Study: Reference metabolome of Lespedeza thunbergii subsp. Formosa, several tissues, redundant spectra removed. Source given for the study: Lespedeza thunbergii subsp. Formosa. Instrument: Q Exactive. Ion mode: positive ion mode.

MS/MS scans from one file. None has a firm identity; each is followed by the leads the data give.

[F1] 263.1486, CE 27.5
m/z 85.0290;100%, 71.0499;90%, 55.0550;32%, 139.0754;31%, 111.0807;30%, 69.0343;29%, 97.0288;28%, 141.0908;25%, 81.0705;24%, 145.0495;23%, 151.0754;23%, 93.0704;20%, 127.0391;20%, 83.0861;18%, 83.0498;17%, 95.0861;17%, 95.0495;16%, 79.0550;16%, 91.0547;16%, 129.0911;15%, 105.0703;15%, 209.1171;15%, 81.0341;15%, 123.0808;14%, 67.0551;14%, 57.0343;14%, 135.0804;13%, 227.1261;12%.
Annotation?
[M+H]+ of C12H22O6; a weak lead is CCC=CCCOC1OC(CO)C(O)C(O)C1O or something close to it. Estimated probability 0.50.
Peak assignments: 209.1171: C12H17O3+; 151.0754: C9H11O2+; 145.0495: C6H9O4+; 141.0908: C8H13O2+; 139.0754: C8H11O2+; 135.0804: C9H11O+; 129.0911: C7H13O2+; 127.0391: C6H7O3+; 123.0808: C8H11O+; 111.0807: C7H11O+; 105.0703: C8H9+; 97.0288: C5H5O2+; 95.0861: C7H11+; 95.0495: C6H7O+; 93.0704: C7H9+; 91.0547: C7H7+; 85.0290: C4H5O2+; 83.0861: C6H11+; 83.0498: C5H7O+; 81.0705: C6H9+; 81.0341: C5H5O+; 79.0550: C6H7+; 71.0499: C4H7O+; 69.0343: C4H5O+; 67.0551: C5H7+; 57.0343: C3H5O+; 55.0550: C4H7+

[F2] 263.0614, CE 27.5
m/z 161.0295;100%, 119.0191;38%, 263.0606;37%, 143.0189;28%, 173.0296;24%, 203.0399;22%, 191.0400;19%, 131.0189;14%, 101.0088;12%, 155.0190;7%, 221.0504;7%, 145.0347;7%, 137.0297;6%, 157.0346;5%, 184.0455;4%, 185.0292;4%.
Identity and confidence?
Neutral losses: C2H4O2 to 203.0399, C5H8O4 to 131.0189, C6H10O5 to 101.0088.

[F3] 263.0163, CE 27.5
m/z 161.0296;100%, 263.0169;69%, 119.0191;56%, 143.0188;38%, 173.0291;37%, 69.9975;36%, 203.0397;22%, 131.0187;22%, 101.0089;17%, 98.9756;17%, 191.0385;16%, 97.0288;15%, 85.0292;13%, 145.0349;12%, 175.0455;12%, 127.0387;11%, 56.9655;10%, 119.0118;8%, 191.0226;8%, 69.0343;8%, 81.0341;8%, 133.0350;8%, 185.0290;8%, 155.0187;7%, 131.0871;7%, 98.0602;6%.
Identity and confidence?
Fragments with one fitting formula: 97.0288 C5H5O2+, 81.0341 C5H5O+.

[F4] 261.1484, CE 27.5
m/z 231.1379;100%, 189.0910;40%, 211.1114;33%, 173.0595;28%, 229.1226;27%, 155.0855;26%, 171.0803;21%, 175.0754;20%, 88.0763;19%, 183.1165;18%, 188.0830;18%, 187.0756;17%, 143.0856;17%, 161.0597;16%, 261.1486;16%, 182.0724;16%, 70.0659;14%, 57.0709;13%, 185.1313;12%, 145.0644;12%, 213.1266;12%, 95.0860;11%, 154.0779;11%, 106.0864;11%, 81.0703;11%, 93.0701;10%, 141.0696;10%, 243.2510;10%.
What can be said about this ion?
Neutral losses: CH2O to 231.1379, CH4O to 229.1226. Fragments with one fitting formula: 155.0855 C12H11+, 143.0856 C11H11+, 141.0696 C11H9+, 95.0860 C7H11+, 93.0701 C7H9+, 88.0763 C4H10NO+, 81.0703 C6H9+.

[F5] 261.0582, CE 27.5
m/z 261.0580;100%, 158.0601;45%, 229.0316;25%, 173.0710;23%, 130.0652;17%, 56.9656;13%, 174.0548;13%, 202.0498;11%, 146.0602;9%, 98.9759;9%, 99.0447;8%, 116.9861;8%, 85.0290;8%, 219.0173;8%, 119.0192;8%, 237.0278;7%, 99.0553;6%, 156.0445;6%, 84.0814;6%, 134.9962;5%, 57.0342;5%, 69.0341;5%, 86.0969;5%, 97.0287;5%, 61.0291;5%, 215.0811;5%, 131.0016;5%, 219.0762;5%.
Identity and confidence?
Neutral losses: CH4O to 229.0316. Fragments with one fitting formula: 99.0553 C4H7N2O+, 99.0447 C5H7O2+, 97.0287 C5H5O2+, 85.0290 C4H5O2+, 69.0341 C4H5O+, 61.0291 C2H5O2+.

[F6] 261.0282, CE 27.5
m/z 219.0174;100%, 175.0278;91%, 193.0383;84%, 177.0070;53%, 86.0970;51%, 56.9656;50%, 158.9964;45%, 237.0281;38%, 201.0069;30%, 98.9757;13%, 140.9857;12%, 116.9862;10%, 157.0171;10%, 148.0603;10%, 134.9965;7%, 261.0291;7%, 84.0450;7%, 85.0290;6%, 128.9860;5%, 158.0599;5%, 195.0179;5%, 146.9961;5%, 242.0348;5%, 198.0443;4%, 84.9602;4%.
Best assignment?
Neutral losses: C2H2O to 219.0174, C2H4O2 to 201.0069, C3H2O3 to 175.0278, C6H10O5 to 98.9757. Fragments with one fitting formula: 85.0290 C4H5O2+, 84.0450 C4H6NO+.

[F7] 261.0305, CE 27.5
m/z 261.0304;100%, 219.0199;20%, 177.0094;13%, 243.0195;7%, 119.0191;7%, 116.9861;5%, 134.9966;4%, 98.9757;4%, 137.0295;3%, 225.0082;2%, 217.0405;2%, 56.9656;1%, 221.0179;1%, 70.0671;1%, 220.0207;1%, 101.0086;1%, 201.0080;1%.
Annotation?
Candidate ion formulas, none certain: C5H14N2O6PS+, score 0.12; C10H10N2NaO3S+, score 0.08. Neutral losses: H2O to 243.0195, C2H2O to 219.0199, CO2 to 217.0405.

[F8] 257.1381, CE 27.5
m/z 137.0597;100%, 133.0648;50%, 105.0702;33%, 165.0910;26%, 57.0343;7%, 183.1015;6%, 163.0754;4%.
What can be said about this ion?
Tentatively 2-[4-(3-Hydroxypropyl)-2-methoxyphenoxy]-1,3-propanediol, COc1cc(CCCO)ccc1OC(CO)CO (C13H20O5, [M+H]+). Class: Phenol ethers. Estimated probability 0.65.
Possible structures for C13H20O5 [M+H]+ (probability): 2-[4-(3-Hydroxypropyl)-2-methoxyphenoxy]-1,3-propanediol, COc1cc(CCCO)ccc1OC(CO)CO 65%; not listed 35%
Peak assignments: 183.1015: C10H15O3+; 165.0910: C10H13O2+; 163.0754: C10H11O2+; 137.0597: C8H9O2+; 133.0648: C9H9O+; 105.0702: C8H9+; 57.0343: C3H5O+

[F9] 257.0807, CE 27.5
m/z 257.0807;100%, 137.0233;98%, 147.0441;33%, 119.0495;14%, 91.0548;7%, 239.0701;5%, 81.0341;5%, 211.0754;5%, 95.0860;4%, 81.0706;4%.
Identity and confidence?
[M+H]+ of C15H12O4; probably isoliquiritigenin, O=C(C=Cc1ccc(O)cc1)c1ccc(O)cc1O or a near isomer. Class: Linear 1,3-diarylpropanoids. Estimated probability 0.85.
Possible structures for C15H12O4 [M+H]+ (probability): isoliquiritigenin, O=C(C=Cc1ccc(O)cc1)c1ccc(O)cc1O 41%; Liquiritigenin, O=C1CC(c2ccc(O)cc2)Oc2cc(O)ccc21 12%; not listed 47%
Peak assignments: 257.0807: C15H13O4+ precursor; 239.0701: C15H11O3+; 211.0754: C14H11O2+; 147.0441: C9H7O2+; 137.0233: C7H5O3+; 119.0495: C8H7O+; 91.0548: C7H7+; 81.0341: C5H5O+

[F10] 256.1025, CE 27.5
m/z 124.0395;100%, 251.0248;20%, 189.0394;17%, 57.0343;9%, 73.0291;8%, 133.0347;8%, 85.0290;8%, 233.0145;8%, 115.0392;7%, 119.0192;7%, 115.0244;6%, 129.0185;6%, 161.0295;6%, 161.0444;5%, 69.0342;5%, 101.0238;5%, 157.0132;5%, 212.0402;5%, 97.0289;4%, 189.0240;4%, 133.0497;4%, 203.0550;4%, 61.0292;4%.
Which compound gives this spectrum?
Fragments with one fitting formula: 85.0290 C4H5O2+.

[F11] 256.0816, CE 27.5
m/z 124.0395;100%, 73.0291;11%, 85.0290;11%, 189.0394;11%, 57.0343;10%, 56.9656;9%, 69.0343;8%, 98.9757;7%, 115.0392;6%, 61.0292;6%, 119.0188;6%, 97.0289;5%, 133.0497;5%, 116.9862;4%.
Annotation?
Tentatively ribosylnicotinic acid, O=C([O-])c1ccc[n+](C2OC(CO)C(O)C2O)c1 (C11H13NO6, [M+H]+). Estimated probability 0.60.
Possible structures for C11H13NO6 [M+H]+ (probability): ribosylnicotinic acid, O=C([O-])c1ccc[n+](C2OC(CO)C(O)C2O)c1 60%; O=C([O-])c1ccc[n+](C2OCC(O)C(O)C2O)c1 6%; not listed 34%
Peak assignments: 189.0394: C7H9O6+; 133.0497: C5H9O4+; 124.0395: C6H6NO2+; 115.0392: C5H7O3+; 97.0289: C5H5O2+; 85.0290: C4H5O2+; 73.0291: C3H5O2+; 69.0343: C4H5O+; 61.0292: C2H5O2+; 57.0343: C3H5O+

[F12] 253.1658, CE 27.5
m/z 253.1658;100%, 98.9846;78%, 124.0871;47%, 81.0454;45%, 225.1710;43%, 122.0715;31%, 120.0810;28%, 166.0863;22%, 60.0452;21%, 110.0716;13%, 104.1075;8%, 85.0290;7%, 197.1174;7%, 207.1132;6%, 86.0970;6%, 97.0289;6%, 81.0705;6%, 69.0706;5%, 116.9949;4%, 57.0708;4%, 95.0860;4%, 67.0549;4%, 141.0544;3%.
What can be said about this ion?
Ion formula probably C12H21N4O2+. Estimated probability 0.78.
Peak assignments: 253.1658: C12H21N4O2+ precursor; 225.1710: C11H21N4O+; 207.1132: C11H15N2O2+; 166.0863: C9H12NO2+; 124.0871: C6H10N3+; 122.0715: C6H8N3+; 120.0810: C8H10N+; 110.0716: C5H8N3+; 104.1075: C5H14NO+; 97.0289: C5H5O2+; 95.0860: C7H11+; 86.0970: C5H12N+; 85.0290: C4H5O2+; 81.0705: C6H9+; 81.0454: C4H5N2+; 69.0706: C5H9+; 67.0549: C5H7+; 60.0452: C2H6NO+; 57.0708: C4H9+

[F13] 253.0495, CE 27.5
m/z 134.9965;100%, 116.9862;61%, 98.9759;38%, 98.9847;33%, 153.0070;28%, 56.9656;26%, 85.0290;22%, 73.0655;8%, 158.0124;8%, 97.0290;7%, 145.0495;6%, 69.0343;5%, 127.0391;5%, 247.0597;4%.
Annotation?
Fragments with one fitting formula: 127.0391 C6H7O3+, 97.0290 C5H5O2+, 85.0290 C4H5O2+.

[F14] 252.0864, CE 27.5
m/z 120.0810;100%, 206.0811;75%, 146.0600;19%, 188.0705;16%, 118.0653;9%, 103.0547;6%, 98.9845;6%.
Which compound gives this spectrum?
[M+H]+ of C12H13NO5, probably n-carboxyacetyl-d-phenylalanine, O=C(O)CC(=O)NC(Cc1ccccc1)C(=O)O. Estimated probability 0.75.
Possible structures for C12H13NO5 [M+H]+ (probability): n-carboxyacetyl-d-phenylalanine, O=C(O)CC(=O)NC(Cc1ccccc1)C(=O)O 75%; not listed 25%
Peak assignments: 206.0811: C11H12NO3+; 188.0705: C11H10NO2+; 146.0600: C9H8NO+; 120.0810: C8H10N+ phenylalanine immonium; 118.0653: C8H8N+; 103.0547: C8H7+

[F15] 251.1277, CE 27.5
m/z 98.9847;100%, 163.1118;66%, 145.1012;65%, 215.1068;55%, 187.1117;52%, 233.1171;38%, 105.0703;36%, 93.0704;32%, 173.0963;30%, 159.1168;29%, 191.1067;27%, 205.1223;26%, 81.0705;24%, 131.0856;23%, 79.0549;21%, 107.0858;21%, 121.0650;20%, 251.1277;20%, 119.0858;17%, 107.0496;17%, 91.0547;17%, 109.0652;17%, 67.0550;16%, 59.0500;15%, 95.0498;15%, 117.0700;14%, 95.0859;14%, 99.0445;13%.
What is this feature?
Composition C14H19O4+; not identified further. Estimated probability 1.00.
Peak assignments: 251.1277: C14H19O4+ precursor; 233.1171: C14H17O3+; 215.1068: C14H15O2+; 205.1223: C13H17O2+; 191.1067: C12H15O2+; 187.1117: C13H15O+; 173.0963: C12H13O+; 163.1118: C11H15O+; 159.1168: C12H15+; 145.1012: C11H13+; 131.0856: C10H11+; 121.0650: C8H9O+; 119.0858: C9H11+; 117.0700: C9H9+; 109.0652: C7H9O+; 107.0858: C8H11+; 107.0496: C7H7O+; 105.0703: C8H9+; 99.0445: C5H7O2+; 95.0859: C7H11+; 95.0498: C6H7O+; 93.0704: C7H9+; 91.0547: C7H7+; 81.0705: C6H9+; 79.0549: C6H7+; 67.0550: C5H7+; 59.0500: C3H7O+

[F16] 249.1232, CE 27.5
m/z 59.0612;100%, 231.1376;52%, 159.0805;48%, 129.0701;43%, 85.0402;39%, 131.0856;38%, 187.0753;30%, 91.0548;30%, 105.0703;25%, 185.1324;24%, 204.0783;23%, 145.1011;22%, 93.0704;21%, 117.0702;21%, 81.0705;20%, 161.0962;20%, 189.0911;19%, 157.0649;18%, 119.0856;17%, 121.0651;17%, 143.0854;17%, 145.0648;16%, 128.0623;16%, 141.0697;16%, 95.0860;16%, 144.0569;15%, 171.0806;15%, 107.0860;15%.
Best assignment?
Fragments with one fitting formula: 145.1011 C11H13+, 143.0854 C11H11+, 141.0697 C11H9+, 131.0856 C10H11+, 129.0701 C10H9+, 121.0651 C8H9O+, 119.0856 C9H11+, 117.0702 C9H9+, 107.0860 C8H11+, 105.0703 C8H9+, 95.0860 C7H11+, 93.0704 C7H9+, 91.0548 C7H7+, 85.0402 C3H5N2O+, 81.0705 C6H9+.

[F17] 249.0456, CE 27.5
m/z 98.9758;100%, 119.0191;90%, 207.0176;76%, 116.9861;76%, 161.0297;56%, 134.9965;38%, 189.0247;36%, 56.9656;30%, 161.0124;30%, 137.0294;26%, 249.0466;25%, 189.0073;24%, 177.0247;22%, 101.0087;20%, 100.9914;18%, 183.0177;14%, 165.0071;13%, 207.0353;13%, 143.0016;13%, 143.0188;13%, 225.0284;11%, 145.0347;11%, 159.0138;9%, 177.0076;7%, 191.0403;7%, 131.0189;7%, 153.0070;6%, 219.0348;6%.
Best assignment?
Reads as calcium adduct ion (CaC6H15N3O3S+). Estimated probability 0.57.

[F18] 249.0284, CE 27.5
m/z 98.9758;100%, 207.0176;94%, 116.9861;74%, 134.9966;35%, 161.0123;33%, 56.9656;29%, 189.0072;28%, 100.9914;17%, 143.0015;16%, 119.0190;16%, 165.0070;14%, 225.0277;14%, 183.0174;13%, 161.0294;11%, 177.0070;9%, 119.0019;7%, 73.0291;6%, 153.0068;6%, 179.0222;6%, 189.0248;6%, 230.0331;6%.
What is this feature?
Reads as calcium adduct ion (CaC7H13O7+). Estimated probability 0.71.

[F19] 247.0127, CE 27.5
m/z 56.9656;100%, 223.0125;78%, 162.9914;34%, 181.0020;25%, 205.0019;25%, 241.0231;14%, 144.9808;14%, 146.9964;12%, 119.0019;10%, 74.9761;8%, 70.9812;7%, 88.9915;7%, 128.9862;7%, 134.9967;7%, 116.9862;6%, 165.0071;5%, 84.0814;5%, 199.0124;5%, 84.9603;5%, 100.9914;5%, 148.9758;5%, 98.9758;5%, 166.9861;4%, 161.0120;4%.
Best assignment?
Reads as calcium adduct ion (CaC7H11O7+). Estimated probability 0.93.
